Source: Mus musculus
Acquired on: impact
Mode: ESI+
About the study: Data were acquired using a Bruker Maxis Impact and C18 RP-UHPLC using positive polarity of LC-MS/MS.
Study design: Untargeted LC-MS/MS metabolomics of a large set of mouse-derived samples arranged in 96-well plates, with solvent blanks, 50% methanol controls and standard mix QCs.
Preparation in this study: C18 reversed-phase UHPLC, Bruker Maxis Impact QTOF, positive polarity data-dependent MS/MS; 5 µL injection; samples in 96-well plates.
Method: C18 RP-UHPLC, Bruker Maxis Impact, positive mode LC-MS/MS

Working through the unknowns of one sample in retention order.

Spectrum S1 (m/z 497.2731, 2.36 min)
    70.0650 / 6 C4H8N+
    86.0961 / 1
    127.0861 / 27 C6H11N2O+
    128.0895 / 2
    133.0600 / 8 C4H9N2O3+
    136.0747 / 2
    155.0814 / 50 C7H11N2O2+
    156.0846 / 5
    183.1490 / 2
    213.0872 / 15
    214.0877 / 1
    230.1138 / 100
    231.1173 / 12
    232.1184 / 2
    240.1710 / 4
    250.1558 / 4
    267.0952 / 1
    268.1655 / 3
    337.2261 / 1
    366.1622 / 2
    497.2757 / 1
Interpretation: [M+H]+ of C22H36N6O7; a weak lead is CCC(C)C(NC(=O)C1CCCN1C(=O)CN)C(=O)N1CCCC1C(=O)NC(CC(N)=O)C(=O)O or something close to it. Likely class: Polypeptides.
Chance of each structure for C22H36N6O7 [M+H]+: 30% CCC(C)C(NC(=O)C1CCCN1C(=O)CN)C(=O)N1CCCC1C(=O)NC(CC(N)=O)C(=O)O; 10% CC(C)CC(NC(=O)C1CCCN1C(=O)CN)C(=O)N1CCCC1C(=O)NC(CC(N)=O)C(=O)O (in silico); 60% other

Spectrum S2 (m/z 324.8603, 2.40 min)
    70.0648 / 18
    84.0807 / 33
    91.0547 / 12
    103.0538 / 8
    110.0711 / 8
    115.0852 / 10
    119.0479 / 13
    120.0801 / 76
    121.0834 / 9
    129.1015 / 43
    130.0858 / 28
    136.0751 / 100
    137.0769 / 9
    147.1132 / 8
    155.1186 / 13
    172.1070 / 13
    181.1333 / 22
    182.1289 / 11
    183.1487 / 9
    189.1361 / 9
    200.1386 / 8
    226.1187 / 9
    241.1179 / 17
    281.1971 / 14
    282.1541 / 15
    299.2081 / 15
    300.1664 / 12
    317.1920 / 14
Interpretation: By mass alone: 115.0852 C5H11N2O+, 84.0807 C5H10N+, 70.0648 C4H8N+.

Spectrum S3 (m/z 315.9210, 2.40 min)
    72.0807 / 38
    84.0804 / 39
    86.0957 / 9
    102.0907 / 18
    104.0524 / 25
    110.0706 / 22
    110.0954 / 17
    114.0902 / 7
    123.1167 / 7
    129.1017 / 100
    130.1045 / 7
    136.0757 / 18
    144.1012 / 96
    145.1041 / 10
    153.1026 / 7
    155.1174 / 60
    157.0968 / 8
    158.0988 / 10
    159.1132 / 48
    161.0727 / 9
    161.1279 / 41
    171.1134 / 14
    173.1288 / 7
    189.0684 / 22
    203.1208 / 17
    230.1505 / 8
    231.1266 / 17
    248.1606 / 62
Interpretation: By mass alone: 86.0957 C5H12N+, 84.0804 C5H10N+, 72.0807 C4H10N+.

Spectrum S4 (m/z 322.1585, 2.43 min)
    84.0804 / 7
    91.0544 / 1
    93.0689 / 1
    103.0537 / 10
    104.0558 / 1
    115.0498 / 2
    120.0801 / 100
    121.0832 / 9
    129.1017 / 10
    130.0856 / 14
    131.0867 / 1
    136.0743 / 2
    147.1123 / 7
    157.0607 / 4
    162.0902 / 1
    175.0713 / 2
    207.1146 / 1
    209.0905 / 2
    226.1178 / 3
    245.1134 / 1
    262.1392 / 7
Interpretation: By mass alone: 84.0804 C5H10N+. Candidate ion formulas, none certain: C12H24N3O7+ 0.22.

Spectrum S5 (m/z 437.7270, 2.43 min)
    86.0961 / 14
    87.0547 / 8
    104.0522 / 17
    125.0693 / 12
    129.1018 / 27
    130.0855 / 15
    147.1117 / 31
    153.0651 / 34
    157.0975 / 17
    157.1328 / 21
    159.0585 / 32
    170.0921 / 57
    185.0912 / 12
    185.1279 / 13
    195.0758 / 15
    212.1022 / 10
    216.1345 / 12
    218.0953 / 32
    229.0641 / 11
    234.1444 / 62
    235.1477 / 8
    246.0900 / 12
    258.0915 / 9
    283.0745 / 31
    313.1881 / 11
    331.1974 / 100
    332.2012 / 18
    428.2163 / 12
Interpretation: By mass alone: 87.0547 C3H7N2O+, 86.0961 C5H12N+.

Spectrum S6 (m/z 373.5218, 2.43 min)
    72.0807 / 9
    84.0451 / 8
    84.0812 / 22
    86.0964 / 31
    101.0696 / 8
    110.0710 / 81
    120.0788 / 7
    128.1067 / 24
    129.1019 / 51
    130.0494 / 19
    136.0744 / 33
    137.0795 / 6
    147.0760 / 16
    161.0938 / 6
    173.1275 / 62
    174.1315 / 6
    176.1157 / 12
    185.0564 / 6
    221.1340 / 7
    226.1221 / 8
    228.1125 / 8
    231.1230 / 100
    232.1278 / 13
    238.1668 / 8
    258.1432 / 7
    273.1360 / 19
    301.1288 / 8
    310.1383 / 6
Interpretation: By mass alone: 101.0696 C4H9N2O+, 86.0964 C5H12N+, 84.0812 C5H10N+, 84.0451 C4H6NO+, 72.0807 C4H10N+.

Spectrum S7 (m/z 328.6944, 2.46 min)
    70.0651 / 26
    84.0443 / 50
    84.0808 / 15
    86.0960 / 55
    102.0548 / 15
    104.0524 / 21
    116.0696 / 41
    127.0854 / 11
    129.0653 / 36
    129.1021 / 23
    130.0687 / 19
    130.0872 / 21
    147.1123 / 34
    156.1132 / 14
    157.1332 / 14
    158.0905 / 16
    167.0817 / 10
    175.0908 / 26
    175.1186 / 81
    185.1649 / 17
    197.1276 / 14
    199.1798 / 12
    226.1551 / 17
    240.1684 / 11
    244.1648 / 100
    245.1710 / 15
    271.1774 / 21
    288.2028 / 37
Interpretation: By mass alone: 116.0696 C5H10NO2+, 102.0548 C4H8NO2+, 86.0960 C5H12N+, 84.0808 C5H10N+, 84.0443 C4H6NO+, 70.0651 C4H8N+.

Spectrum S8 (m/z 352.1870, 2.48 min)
    86.0959 / 46 C5H12N+
    87.0973 / 2
    91.0542 / 1
    110.0710 / 3
    119.0483 / 8 C8H7O+
    123.0438 / 10 C7H7O2+
    129.1019 / 1
    132.0801 / 1
    136.0748 / 100 C8H10NO+
    137.0781 / 8
    143.1176 / 8 C7H15N2O+
    147.0429 / 8 C9H7O2+
    165.0540 / 56 C9H9O3+
    166.0575 / 5
    170.0592 / 1
    171.1124 / 6 C8H15N2O2+
    182.0803 / 77 C9H12NO3+
    183.0837 / 6
    193.0966 / 29 C10H13N2O2+
    194.1004 / 3
    221.0906 / 1
    239.1015 / 25
    240.1048 / 2
Interpretation: Ion C17H26N3O5+, likely [M+H]+ of C17H25N3O5; structure open. A better scan would help confirm this.
Chance of each structure for C17H25N3O5 [M+H]+: 41% Leu-Gly-Tyr, CC(C)CC(N)C(=O)NCC(=O)NC(Cc1ccc(O)cc1)C(=O)O; 6% Ile-Gly-Tyr, CCC(C)C(N)C(=O)NCC(=O)NC(Cc1ccc(O)cc1)C(=O)O; 4% Gly-Leu-Tyr, CC(C)CC(NC(=O)CN)C(=O)NC(Cc1ccc(O)cc1)C(=O)O; 49% other

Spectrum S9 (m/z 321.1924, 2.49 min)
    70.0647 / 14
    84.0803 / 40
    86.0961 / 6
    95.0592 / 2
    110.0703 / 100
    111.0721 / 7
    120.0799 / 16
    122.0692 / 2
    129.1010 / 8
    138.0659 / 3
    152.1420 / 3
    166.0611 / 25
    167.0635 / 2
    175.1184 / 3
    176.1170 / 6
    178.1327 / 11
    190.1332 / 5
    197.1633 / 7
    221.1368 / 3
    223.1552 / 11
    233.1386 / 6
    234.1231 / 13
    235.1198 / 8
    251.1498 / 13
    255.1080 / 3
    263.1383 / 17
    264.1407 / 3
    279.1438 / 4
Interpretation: By mass alone: 86.0961 C5H12N+, 84.0803 C5H10N+, 70.0647 C4H8N+.

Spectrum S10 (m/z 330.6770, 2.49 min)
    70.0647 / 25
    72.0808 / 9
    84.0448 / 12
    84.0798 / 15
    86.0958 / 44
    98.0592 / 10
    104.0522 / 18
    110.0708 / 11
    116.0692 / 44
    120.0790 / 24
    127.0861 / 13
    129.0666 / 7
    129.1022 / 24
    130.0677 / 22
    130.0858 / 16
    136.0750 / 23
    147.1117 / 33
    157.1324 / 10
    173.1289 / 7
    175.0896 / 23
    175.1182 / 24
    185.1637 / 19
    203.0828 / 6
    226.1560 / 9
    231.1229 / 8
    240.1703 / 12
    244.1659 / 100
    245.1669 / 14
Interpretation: By mass alone: 116.0692 C5H10NO2+, 86.0958 C5H12N+, 84.0798 C5H10N+, 84.0448 C4H6NO+, 72.0808 C4H10N+, 70.0647 C4H8N+.

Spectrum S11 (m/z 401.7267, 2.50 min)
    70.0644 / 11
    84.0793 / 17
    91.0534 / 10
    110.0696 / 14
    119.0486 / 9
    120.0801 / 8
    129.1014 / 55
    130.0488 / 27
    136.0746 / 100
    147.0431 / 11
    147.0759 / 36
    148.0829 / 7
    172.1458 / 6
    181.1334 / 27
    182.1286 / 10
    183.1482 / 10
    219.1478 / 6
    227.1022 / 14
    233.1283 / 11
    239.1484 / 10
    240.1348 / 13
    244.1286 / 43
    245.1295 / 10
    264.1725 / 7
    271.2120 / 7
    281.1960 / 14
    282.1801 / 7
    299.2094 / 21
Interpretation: By mass alone: 84.0793 C5H10N+, 70.0644 C4H8N+.

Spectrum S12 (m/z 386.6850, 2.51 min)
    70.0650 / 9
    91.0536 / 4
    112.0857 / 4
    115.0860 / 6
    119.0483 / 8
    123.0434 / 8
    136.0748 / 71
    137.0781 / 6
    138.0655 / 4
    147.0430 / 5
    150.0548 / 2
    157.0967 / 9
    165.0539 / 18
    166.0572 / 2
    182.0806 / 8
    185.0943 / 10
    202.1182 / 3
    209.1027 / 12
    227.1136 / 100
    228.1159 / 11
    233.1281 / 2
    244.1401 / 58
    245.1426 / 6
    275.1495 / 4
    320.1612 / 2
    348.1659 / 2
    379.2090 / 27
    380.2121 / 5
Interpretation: By mass alone: 115.0860 C5H11N2O+, 70.0650 C4H8N+.

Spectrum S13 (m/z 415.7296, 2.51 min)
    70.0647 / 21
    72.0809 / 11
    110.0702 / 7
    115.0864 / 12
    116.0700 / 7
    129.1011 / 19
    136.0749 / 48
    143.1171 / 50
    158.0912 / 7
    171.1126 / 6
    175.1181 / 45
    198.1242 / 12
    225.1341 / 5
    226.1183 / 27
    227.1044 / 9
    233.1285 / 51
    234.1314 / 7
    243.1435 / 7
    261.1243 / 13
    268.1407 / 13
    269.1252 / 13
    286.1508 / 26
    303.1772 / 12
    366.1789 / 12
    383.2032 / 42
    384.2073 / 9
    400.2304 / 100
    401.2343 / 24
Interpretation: By mass alone: 116.0700 C5H10NO2+, 115.0864 C5H11N2O+, 72.0809 C4H10N+, 70.0647 C4H8N+.

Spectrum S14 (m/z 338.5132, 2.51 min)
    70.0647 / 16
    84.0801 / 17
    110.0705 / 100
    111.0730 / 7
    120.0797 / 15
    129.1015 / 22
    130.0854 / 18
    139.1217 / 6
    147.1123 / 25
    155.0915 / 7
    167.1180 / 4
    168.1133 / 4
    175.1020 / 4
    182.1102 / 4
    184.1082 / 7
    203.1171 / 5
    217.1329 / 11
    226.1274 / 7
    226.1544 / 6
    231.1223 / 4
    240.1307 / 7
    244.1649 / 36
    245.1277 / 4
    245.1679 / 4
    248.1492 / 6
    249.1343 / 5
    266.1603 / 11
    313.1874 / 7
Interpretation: By mass alone: 84.0801 C5H10N+, 70.0647 C4H8N+.

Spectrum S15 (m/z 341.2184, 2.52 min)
    70.0651 / 18 C4H8N+
    83.0607 / 3
    84.0439 / 4
    84.0803 / 15 C5H10N+
    110.0707 / 100 C5H8N3+
    111.0732 / 10
    120.0798 / 14
    129.1013 / 21
    130.0856 / 17 C6H12NO2+
    139.1222 / 6 C8H15N2+
    147.1119 / 22 C6H15N2O2+
    155.0923 / 7 C6H11N4O+
    167.1180 / 3
    168.1126 / 4 C8H14N3O+
    184.1082 / 5
    217.1334 / 9 C13H17N2O+
    221.1402 / 3
    226.1279 / 7
    226.1549 / 5 C11H20N3O2+
    231.1221 / 4
    240.1292 / 6 C11H18N3O3+
    244.1655 / 29
    245.1682 / 5
    248.1498 / 5
    249.1330 / 4
    266.1609 / 9
    296.1602 / 3
    313.1881 / 6
Interpretation: [M+H]+ of C16H28N4O4; a weak lead is prolylprolyllysine, NCCCCC(NC(=O)C1CCCN1C(=O)C1CCCN1)C(=O)O or something close to it.
Chance of each structure for C16H28N4O4 [M+H]+: 20% prolylprolyllysine, NCCCCC(NC(=O)C1CCCN1C(=O)C1CCCN1)C(=O)O; 80% other
